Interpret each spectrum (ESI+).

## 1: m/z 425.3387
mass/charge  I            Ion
324.3233     999
189.1627     578          C14H21+
147.1165     456          C11H15+
133.0984     449
175.1478     354          C13H19+
203.1782     312          C15H23+
135.1155     310          C10H15+
159.1135     279
199.1426     263
109.0991     250
105.0700     248          C8H9+
157.1010     236          C12H13+
191.1813     232
119.0850     215          C9H11+
145.1006     195          C11H13+
193.1580     188          C13H21O+
241.1954     188          C18H25+
201.1659     185
173.1298     178
325.3280     178
187.1467     176          C14H19+
213.1627     175          C16H21+
Interpretation: Tentative composition C29H45O2+. A better scan would help confirm this. Estimated probability 0.78. Observed at 7.2 min.

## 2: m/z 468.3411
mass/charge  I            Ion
294.3137     999          C20H40N+
295.3175     289
312.3232     216          C20H42NO+
98.9838      135          H4O4P+
155.0081     75
392.2918     72           C20H43NO4P+ (loss of C3H8O2)
466.3259     62
313.3279     56
173.0187     44           C3H10O6P+
142.0251     35
448.3121     33
109.1010     32
296.3202     32
425.3006     30
449.3185     28
393.2913     23
136.0737     21
Interpretation: Likely the lipid LPE O-18:0 (C23H50NO6P, [M+H]+). Estimated probability 0.88. Observed at 7.2 min.

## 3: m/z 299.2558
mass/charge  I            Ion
95.0854      999          C7H11+
109.1001     896          C8H13+
123.1156     834          C9H15+
107.0846     595          C8H11+
141.1262     471          C9H17O+
133.0999     411          C10H13+
105.0703     396          C8H9+
91.0531      337          C7H7+
81.0693      335          C6H9+
119.0847     289          C9H11+
121.0999     261          C9H13+
79.0540      244          C6H7+
97.1012      213          C7H13+
161.1335     188
147.1136     171
93.0691      163          C7H9+
169.1570     161          C11H21O+
175.1462     145
245.2238     139          C18H29+ (loss of 3 H2O)
253.2504     133          C17H33O+ (loss of CH2O2)
97.0670      127
110.1035     109
Interpretation: Tentatively 10-Oxooctadecanoic acid, CCCCCCCCC(=O)CCCCCCCCC(=O)O (C18H34O3, [M+H]+). Estimated probability 0.63. Observed at 7.2 min.
Chance of each structure for C18H34O3 [M+H]+: 10-Oxooctadecanoic acid, CCCCCCCCC(=O)CCCCCCCCC(=O)O: 0.63; none of these: 0.37

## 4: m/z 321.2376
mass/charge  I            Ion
321.2371     999          C18H34NaO3+ (precursor)
121.0642     517          C8H9O+
107.0499     144          C7H7O+
135.0795     107          C9H11O+
95.0862      81           C7H11+
91.0541      80           C7H7+
119.0839     71
149.0548     63
93.0699      60           C7H9+
145.1027     60
163.0720     55           C8H12NaO2+
125.1020     54
79.0542      51           C6H7+
133.1021     51
263.1472     50
131.0492     48
83.0863      46           C6H11+
171.0473     46
205.1303     44
215.0927     44
149.1304     40
211.0832     39
Interpretation: Tentatively 10-Oxooctadecanoic acid, CCCCCCCCC(=O)CCCCCCCCC(=O)O (C18H34O3, [M+Na]+). Class: Fatty Acyls. This ion alone may not settle the call. Estimated probability 0.59. Observed at 7.2 min.

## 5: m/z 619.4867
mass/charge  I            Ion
321.2375     999          C18H34NaO3+
322.2410     190
540.0029     30
Interpretation: Tentative composition C36H68NaO6+. Estimated probability 0.82. Observed at 7.3 min.

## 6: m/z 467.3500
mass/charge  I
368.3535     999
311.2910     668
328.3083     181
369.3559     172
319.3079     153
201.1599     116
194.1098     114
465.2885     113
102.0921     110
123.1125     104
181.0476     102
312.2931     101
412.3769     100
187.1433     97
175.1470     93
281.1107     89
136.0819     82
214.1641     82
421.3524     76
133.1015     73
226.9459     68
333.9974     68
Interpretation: By mass alone: 133.1015 C10H13+, 102.0921 C5H12NO+. Formula: undetermined. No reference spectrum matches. Observed at 7.5 min.

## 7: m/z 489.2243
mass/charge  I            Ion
105.0693     999          C8H9+
249.1085     150
119.0488     102          C8H7O+
106.0735     72
121.0641     68           C8H9O+
103.0557     54
140.0676     51
193.0840     47           C11H13O3+
111.0407     44
175.1434     44
167.0830     39
195.0437     37
199.0251     35
446.3028     33
387.2843     33
145.0989     32
219.1002     32
98.0688      31
257.9589     31
91.0594      31
129.0508     30
120.0530     30
Interpretation: Tentative composition C30H33O6+. This ion alone may not settle the call. Estimated probability 0.81. Observed at 7.5 min.

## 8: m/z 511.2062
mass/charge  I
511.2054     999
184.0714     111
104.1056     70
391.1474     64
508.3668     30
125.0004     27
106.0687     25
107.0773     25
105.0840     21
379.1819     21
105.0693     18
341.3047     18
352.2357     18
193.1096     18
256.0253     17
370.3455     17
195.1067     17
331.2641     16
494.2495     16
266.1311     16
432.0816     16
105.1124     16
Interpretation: By mass alone: 105.1124 C3H13N4+, 105.0693 C8H9+, 104.1056 C5H14NO+. Often a marker: 104.1056 (choline); isomers are possible. Formula: undetermined. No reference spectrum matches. Observed at 7.5 min.

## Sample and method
Source: Mus musculus
Mass spectrometer: impact
Run details: method: C18 RP-UHPLC, Bruker Maxis Impact, positive ESI; health: healthy; material: caecum tissue; extract: methanol-water (1:1)
Study: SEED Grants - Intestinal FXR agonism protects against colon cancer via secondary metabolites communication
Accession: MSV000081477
